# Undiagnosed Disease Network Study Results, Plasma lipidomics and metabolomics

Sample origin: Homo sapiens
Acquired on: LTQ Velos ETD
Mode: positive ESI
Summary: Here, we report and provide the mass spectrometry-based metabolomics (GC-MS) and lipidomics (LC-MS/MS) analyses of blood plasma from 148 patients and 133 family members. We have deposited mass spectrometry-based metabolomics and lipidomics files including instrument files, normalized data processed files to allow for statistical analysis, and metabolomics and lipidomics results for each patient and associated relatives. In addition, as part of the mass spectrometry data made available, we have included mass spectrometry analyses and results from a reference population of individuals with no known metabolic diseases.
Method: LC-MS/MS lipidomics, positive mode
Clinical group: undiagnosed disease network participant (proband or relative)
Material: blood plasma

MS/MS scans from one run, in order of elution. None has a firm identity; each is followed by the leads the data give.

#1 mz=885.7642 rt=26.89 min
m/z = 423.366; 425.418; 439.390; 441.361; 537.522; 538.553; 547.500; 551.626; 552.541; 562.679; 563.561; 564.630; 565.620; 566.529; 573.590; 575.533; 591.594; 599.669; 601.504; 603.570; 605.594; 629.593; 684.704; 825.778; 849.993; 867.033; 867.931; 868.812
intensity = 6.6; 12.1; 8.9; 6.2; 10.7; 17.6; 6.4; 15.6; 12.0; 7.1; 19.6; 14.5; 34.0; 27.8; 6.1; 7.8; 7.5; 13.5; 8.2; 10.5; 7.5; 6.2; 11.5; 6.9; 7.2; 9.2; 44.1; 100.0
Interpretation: Best ion formula, uncertain: C55H101N2O6+. This ion alone may not settle the call.

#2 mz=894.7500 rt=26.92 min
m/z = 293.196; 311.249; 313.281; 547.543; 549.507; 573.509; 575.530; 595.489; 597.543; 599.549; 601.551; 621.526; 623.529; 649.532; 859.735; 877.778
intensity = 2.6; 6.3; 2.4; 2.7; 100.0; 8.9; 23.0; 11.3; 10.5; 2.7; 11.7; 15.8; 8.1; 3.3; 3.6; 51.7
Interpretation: Best ion formula, uncertain: C57H100NO6+. A better scan would help confirm this.

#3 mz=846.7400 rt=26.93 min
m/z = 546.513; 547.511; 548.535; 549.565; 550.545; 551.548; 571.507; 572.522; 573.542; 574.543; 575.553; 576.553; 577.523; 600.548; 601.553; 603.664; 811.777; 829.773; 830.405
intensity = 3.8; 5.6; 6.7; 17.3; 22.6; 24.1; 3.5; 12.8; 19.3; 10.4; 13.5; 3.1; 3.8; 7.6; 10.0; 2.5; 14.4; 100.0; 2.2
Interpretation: Best ion formula, uncertain: C53H98NO6+. The selected precursor is its M+2 isotope peak.

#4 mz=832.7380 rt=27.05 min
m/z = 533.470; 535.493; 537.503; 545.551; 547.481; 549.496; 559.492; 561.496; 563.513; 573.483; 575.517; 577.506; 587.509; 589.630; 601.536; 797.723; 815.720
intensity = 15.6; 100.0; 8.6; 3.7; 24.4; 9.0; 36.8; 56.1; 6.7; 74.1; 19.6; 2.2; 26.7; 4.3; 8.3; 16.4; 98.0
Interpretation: Best ion formula, uncertain: C52H98NO6+. A better scan would help confirm this.

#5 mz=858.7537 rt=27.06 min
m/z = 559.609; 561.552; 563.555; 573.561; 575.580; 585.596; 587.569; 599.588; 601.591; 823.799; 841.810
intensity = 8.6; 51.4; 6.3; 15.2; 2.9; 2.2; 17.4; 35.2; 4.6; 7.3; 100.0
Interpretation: Best ion formula, uncertain: C54H100NO6+. A better scan would help confirm this.

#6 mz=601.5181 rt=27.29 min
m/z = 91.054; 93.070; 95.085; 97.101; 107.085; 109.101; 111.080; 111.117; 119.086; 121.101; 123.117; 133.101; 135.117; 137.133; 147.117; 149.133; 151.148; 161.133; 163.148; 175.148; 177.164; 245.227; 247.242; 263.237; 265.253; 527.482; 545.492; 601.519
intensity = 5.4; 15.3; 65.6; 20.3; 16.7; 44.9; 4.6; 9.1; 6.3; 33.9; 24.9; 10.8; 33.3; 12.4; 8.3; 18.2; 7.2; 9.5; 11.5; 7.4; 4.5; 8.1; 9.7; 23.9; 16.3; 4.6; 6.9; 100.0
ion = C7H7+; C7H9+; C7H11+; C7H13+; C8H11+; C8H13+; C7H11O+; C8H15+; C9H11+; C9H13+; C9H15+; C10H13+; C10H15+; C10H17+; C11H15+; C11H17+; C11H19+; C12H17+; C12H19+; C13H19+; C13H21+; C18H29+; C18H31+; C18H31O+; C18H33O+; C36H63O2+ (loss of C3H6O2); C36H65O3+ (loss of C3H4O); C39H69O4+ (precursor)
Interpretation: Best ion formula, uncertain: C39H69O4+. Confidence 0.85.

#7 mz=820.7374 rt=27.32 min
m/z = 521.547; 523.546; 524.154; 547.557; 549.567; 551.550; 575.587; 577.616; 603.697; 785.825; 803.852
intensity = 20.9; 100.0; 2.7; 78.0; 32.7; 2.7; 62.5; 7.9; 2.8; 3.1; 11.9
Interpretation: Best ion formula, uncertain: C51H98NO6+. A better scan would help confirm this.

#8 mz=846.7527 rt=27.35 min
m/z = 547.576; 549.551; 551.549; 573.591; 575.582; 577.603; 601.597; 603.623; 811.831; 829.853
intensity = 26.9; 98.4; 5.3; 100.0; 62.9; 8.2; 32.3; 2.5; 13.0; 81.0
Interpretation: Composition C53H100NO6+; not identified further. A better scan would help confirm this.
